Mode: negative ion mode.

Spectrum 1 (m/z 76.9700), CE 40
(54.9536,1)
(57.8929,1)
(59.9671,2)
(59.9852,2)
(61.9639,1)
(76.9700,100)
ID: Reads as inorganic or metal-containing ion. Estimated probability 0.65. It comes off at 1316 s.

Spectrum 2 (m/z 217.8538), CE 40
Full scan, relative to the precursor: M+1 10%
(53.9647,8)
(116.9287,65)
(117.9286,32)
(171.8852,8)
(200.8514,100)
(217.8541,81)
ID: Reads as inorganic or metal-containing ion. Estimated probability 0.80. It comes off at 1317 s.

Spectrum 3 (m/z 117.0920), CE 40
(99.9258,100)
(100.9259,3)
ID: Tentative composition C6H13O2-. The spectrum may be mixed. It comes off at 1319 s.

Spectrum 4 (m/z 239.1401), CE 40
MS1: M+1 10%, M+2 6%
(61.9880,6)
(85.0657,20) [C5H9O-]
(116.9284,12)
(126.0923,64) [C7H12NO-]
(160.8925,6)
(194.9050,7)
(197.1417,3)
(207.0418,4)
(220.8600,5)
(223.0287,34)
(234.1307,3)
(239.1405,100) [C12H19N2O3- precursor]
ID: Tentative composition C12H19N2O3-. Estimated probability 0.62. It comes off at 1322 s.

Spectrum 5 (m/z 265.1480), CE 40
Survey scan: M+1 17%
(92.0590,3)
(96.9600,100) [HO4S-]
(113.8568,3)
(179.0558,5)
(265.1472,90) [C12H25O4S- precursor]
ID: Likely formula C12H26O4S ([M-H]-, ion C12H25O4S-). Class: Organic sulfuric acids and derivatives. Estimated probability 0.83. It comes off at 1324 s.
Structure candidates for C12H26O4S [M-H]-, most likely first: Dodecyl sulfate, CCCCCCCCCCCCOS(=O)(=O)O (0.30) | something else (0.70)

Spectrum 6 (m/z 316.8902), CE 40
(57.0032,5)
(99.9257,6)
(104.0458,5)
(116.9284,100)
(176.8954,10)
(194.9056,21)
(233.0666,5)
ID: Reads as inorganic or metal-containing ion. Estimated probability 0.80. It comes off at 1326 s.

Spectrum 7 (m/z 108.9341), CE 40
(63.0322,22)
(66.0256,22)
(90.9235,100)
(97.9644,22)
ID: Reads as inorganic or metal-containing ion. Estimated probability 0.65. It comes off at 1331 s.

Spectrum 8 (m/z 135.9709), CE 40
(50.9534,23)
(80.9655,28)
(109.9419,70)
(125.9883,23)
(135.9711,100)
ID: Reads as inorganic or metal-containing ion. Estimated probability 0.65. It comes off at 1340 s.

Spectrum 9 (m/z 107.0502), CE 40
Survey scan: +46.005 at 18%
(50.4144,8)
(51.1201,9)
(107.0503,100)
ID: Tentative composition C7H7O-. Possibly formed in the source. It comes off at 1351 s.

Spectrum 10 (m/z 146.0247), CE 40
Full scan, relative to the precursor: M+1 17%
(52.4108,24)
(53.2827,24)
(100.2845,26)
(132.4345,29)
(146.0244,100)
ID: Tentative composition C8H4NO2-. A better scan would help confirm this. Much of the strong signal is not assigned to this ion. It comes off at 1352 s.

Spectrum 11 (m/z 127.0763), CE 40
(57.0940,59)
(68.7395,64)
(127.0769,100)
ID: Composition C7H11O2-; not identified further. Possibly formed in the source. The spectrum may be mixed. It comes off at 1356 s.

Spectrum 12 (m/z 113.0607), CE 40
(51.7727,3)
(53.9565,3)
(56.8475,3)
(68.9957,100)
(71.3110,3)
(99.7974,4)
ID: Tentative composition C6H9O2-. Possibly formed in the source. Much of the strong signal is not assigned to this ion. The spectrum may be mixed. It comes off at 1356 s.

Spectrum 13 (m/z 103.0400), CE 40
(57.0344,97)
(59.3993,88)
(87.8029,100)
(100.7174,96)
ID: Composition C4H7O3-; not identified further. A better scan would help confirm this. Much of the strong signal is not assigned to this ion. It comes off at 1360 s.

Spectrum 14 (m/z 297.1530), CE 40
(114.9456,5)
(149.0097,17)
(183.0123,46) [C8H7O3S-]
(214.9161,5)
(264.9848,7)
(279.9058,7)
(297.1533,100) [C16H25O3S- precursor]
ID: Tentative composition C16H25O3S-. This spectrum alone may not be enough to confirm it. Estimated probability 0.84. The spectrum may be mixed. It comes off at 1361 s.

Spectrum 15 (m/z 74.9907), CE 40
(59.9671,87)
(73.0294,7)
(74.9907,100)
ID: Likely formula C2H4OS ([M-H]-, ion C2H3OS-). Estimated probability 0.88. The spectrum may be mixed. It comes off at 1363 s.
Structure candidates for C2H4OS [M-H]-, most likely first: Thioacetic acid, CC(=O)S (0.49) | something else (0.51)

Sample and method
Instrument: Thermo Q Exactive HF-X Orbitrap
Sample metadata: run type: pooled QC; method: negative ion data-dependent MS/MS; material: Blood (serum); chromatography: HILIC; SeQuant ZIC- pHILIC (150 x 2.1mm,5um)
Data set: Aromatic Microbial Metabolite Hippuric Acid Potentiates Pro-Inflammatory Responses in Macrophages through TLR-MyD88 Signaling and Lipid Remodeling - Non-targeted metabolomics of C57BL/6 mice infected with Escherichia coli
